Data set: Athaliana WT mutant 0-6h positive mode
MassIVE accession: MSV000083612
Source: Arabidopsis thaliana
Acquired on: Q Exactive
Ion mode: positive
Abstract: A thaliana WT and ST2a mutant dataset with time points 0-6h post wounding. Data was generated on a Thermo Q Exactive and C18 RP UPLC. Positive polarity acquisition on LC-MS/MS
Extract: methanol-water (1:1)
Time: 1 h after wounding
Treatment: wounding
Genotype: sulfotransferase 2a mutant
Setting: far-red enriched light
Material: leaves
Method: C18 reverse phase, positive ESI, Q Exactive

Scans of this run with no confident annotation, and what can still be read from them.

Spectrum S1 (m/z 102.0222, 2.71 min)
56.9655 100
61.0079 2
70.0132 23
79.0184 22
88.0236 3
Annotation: Precursor loses C2H7N to 56.9655.

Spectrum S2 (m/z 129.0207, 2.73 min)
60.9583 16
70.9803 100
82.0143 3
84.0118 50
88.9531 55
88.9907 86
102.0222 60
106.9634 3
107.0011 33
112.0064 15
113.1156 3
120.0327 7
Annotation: Reads as calcium adduct ion (CaC2H7N3O+). (p = 0.54)

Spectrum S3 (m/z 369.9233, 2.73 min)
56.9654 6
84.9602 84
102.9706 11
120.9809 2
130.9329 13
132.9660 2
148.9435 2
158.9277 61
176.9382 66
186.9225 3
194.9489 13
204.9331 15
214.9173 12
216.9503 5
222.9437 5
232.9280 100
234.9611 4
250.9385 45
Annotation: Reads as inorganic or metal-containing ion. (p = 0.80)

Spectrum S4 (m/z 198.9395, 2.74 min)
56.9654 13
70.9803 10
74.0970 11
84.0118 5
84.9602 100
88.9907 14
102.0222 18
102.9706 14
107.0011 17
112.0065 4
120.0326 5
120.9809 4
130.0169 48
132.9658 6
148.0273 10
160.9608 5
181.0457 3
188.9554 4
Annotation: Reads as calcium adduct ion (CaCH3O9+). (p = 0.56)

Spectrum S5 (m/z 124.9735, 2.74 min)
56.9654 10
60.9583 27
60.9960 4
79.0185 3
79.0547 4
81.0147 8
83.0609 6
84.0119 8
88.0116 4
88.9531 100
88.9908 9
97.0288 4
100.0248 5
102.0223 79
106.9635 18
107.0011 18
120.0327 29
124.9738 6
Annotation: Precursor loses H2O to 106.9635, 2 H2O to 88.9531, CH2O2 + H2O to 60.9583.

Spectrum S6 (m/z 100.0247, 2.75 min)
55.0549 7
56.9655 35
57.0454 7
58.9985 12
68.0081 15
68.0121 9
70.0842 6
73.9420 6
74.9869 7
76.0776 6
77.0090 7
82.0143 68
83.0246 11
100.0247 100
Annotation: Precursor loses H2O to 82.0143.

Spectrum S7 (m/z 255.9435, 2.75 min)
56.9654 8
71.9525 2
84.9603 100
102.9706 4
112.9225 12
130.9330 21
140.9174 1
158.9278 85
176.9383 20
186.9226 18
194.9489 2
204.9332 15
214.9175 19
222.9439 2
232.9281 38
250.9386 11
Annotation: Reads as inorganic or metal-containing ion. (p = 0.80)

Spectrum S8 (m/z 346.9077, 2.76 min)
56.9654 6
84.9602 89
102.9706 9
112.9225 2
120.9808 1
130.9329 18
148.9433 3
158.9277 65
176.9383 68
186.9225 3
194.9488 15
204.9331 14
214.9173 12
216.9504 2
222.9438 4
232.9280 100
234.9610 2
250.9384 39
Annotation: Reads as inorganic or metal-containing ion. (p = 0.80)
